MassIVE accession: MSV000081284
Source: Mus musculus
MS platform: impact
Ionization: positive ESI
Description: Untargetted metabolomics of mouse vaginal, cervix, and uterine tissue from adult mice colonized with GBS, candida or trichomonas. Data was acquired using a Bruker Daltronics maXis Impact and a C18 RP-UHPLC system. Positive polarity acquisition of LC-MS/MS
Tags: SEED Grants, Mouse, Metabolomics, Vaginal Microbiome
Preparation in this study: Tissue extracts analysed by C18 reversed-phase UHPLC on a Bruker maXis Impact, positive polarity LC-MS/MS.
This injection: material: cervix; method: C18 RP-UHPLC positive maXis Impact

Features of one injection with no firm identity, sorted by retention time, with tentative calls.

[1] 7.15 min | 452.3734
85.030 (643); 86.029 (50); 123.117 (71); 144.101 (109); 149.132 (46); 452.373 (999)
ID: The ion is C27H50NO4+.

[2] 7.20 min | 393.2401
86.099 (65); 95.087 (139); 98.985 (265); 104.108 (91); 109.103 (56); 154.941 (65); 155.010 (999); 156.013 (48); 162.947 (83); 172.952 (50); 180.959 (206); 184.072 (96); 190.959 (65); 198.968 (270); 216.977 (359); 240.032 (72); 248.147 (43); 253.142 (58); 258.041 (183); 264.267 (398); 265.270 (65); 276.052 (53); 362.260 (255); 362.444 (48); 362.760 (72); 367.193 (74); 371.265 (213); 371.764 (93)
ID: Ion formula probably C19H38O6P+.

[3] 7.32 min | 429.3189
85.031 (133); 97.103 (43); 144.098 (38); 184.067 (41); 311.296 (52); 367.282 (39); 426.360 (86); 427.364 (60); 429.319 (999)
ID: Ion formula probably C24H45O6+. A better scan would help confirm this.

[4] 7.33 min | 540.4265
102.092 (58) <C5H12NO+>; 123.117 (149) <C9H15+>; 184.073 (202); 283.262 (314) <C18H35O2+>; 284.266 (56); 340.320 (999) <C21H42NO2+>; 341.324 (212); 342.325 (38); 366.335 (58) <C23H44NO2+ (loss of C8H14O4)>; 538.383 (50); 540.427 (267) <C31H58NO6+ precursor>
ID: Likely formula C31H57NO6 ([M+H]+, ion C31H58NO6+). Class: Fatty Acyls. A better scan would help confirm this. Confidence 0.76.
Possible structures for C31H57NO6 [M+H]+ (probability): 18% CCCCCCCCCCCCCCCC(=O)OCCN1C(C)(C)CC(OC(=O)CCC(=O)O)CC1(C)C (in silico) | 82% not listed

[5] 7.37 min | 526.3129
83.088 (34); 88.040 (70) <C3H6NO2+>; 98.985 (63) <H4O4P+>; 104.108 (59) <C5H14NO+>; 155.010 (104) <C3H8O5P+>; 173.022 (97); 184.073 (365); 267.263 (46); 311.291 (39); 337.204 (38); 341.305 (999) <C21H41O3+ (loss of C3H8NO6P)>; 342.309 (265); 343.312 (51); 354.298 (104); 523.336 (110); 524.335 (66)
ID: A weak lead: LPS 18:0, C24H48NO9P, [M+H]+. Confidence 0.56.

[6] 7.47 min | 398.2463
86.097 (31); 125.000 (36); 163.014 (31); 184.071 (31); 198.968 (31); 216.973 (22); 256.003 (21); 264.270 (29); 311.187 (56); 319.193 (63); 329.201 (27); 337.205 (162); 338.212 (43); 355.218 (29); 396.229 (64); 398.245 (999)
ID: The ion is C26H33NNaO+. Another ion of the same compound would help confirm this.

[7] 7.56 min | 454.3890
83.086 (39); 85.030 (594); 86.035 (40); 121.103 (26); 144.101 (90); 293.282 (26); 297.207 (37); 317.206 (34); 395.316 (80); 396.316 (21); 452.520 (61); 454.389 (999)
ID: The ion is C27H52NO4+. A better scan would help confirm this.

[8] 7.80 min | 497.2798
104.108 (51); 158.964 (42); 162.949 (45); 180.958 (80); 184.072 (173); 198.968 (127); 216.977 (154); 248.150 (54) <C11H22NO5+>; 258.040 (129) <C13H8NO5+>; 261.154 (52); 264.268 (226) <C18H34N+>; 322.347 (98); 323.350 (51); 340.356 (45); 362.259 (351); 362.765 (114); 363.263 (41); 371.264 (725) <C18H35N4O4+ (loss of C6H6OS)>; 371.766 (262); 372.268 (68); 380.271 (244); 380.768 (117); 381.275 (41); 436.218 (51); 437.212 (50) <C22H33N2O5S+ (loss of C2H8N2)>; 441.217 (270) <C20H33N4O5S+ (loss of C4H8)>; 442.221 (72); 497.280 (999) <C24H41N4O5S+ precursor>
ID: [M+H]+ of C24H40N4O5S; best candidate, uncertain: Cc1c(C)c(S(=O)(=O)NC(N)=NCCCC(N)C(=O)OC(C)(C)C)c(C)c2c1OC(C)(C)CC2. A better scan would help confirm this. Confidence 0.53.
Possible structures for C24H40N4O5S [M+H]+ (probability): 53% Cc1c(C)c(S(=O)(=O)NC(N)=NCCCC(N)C(=O)OC(C)(C)C)c(C)c2c1OC(C)(C)CC2 | 47% not listed

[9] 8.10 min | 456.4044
85.029 (421) <C4H5O2+>; 86.034 (70); 339.323 (92); 397.330 (192) <C24H45O4+ (loss of C3H9N)>; 453.525 (126); 454.524 (61); 456.407 (999) <C27H54NO4+ precursor>
ID: The ion is C27H54NO4+. Class: Fatty Acyls. A better scan would help confirm this. Confidence 0.97.

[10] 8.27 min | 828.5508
86.099 (37); 146.981 (339) <C2H5NaO4P+>; 184.073 (999); 185.076 (45); 207.998 (35); 623.503 (131); 624.508 (51); 645.486 (483); 646.488 (273); 647.492 (68); 769.480 (481) <C43H71NaO8P+ (loss of C3H9N)>; 770.482 (230); 771.484 (61); 826.594 (39); 828.551 (606) <C46H80NNaO8P+ precursor>
ID: Ion formula probably C46H80NNaO8P+. Class: Glycerophospholipids. Confidence 0.89.

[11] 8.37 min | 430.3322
103.056 (33); 120.081 (999) <C8H10N+>; 121.084 (119); 122.088 (32); 131.050 (47); 149.059 (67) <C9H9O2+>; 166.086 (496) <C9H12NO2+>; 167.088 (53); 427.342 (100)
ID: A weak lead: FA 18:1 amide of phenylalanine, C27H43NO3, [M+H]+. A better scan would help confirm this. Confidence 0.53.

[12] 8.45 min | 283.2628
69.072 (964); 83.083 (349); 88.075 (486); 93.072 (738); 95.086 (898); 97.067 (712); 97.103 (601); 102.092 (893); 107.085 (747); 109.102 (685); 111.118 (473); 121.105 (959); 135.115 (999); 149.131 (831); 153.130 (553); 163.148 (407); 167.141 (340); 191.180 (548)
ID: The ion is C18H35O2+. A better scan would help confirm this. Some main peaks are unassigned, so the spectrum may be mixed.

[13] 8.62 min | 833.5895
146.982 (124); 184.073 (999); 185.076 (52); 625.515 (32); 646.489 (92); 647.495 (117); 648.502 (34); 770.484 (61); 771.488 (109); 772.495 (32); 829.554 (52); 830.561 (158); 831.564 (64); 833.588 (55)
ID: Probably PC 40:7, C48H82NO8P, as [M+H]+. The selected precursor is its M+1 isotope peak. Confidence 0.85.

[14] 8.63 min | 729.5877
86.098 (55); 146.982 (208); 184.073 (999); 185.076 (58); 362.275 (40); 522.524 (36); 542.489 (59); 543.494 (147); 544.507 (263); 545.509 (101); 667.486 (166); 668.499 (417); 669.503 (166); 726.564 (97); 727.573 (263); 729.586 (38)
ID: A weak lead: SM 36:2;O2, C41H81N2O6P, [M+H]+.

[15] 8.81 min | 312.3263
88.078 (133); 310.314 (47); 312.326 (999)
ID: The ion is C20H42NO+. A better scan would help confirm this.

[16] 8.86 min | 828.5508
86.098 (91); 146.982 (376) <C2H5NaO4P+>; 184.073 (999); 185.075 (44); 623.504 (77) <C41H67O4+>; 624.507 (34); 625.521 (60); 645.486 (403); 646.491 (185); 647.502 (202); 648.509 (74); 769.476 (298) <C43H71NaO8P+ (loss of C3H9N)>; 770.480 (165); 771.492 (214) <C43H73NaO8P+ (loss of C3H7N)>; 772.498 (69); 826.594 (38); 828.552 (434) <C46H80NNaO8P+ precursor>
ID: Ion formula probably C46H80NNaO8P+. Class: Glycerophospholipids. Confidence 0.89.

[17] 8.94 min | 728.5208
86.098 (45); 146.982 (428) <C2H5NaO4P+>; 184.073 (999); 523.473 (187) <C33H63O4+>; 524.475 (69); 545.454 (193); 546.458 (81); 669.447 (233) <C35H67NaO8P+ (loss of C3H9N)>; 670.450 (90); 728.521 (330) <C38H76NNaO8P+ precursor>
ID: Ion formula probably C38H76NNaO8P+. Class: Glycerophospholipids. Confidence 0.87.

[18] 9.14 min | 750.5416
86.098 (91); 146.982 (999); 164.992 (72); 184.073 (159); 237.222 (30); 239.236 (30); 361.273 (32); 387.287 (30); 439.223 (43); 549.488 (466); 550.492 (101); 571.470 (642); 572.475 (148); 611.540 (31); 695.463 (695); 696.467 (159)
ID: The ion is C43H77NO7P+. A better scan would help confirm this. Some main peaks are unassigned, so the spectrum may be mixed.

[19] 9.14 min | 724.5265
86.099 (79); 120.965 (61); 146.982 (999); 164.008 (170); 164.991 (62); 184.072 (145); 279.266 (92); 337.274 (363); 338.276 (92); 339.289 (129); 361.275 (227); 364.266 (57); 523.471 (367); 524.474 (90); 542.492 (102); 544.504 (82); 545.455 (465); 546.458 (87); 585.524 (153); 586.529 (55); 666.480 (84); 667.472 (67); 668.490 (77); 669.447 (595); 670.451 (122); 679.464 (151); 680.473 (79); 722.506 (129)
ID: Ion formula probably C41H75NO7P+.
